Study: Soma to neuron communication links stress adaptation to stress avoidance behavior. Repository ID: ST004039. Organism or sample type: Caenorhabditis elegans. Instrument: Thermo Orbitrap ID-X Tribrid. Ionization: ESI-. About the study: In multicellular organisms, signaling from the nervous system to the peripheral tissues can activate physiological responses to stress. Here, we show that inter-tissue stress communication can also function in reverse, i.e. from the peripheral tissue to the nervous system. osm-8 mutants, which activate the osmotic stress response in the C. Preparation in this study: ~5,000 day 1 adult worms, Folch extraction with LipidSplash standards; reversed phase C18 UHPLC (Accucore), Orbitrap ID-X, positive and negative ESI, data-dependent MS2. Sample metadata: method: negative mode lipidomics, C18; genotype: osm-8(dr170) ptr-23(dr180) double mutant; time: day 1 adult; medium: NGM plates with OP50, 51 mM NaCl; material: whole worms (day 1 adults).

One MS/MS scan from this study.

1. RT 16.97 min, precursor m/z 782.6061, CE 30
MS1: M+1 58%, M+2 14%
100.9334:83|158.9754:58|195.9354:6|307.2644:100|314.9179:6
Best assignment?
Ion C45H85NO7P-, likely [M-H]- of C45H86NO7P; structure open. Some main peaks are unassigned, so the spectrum may be mixed.
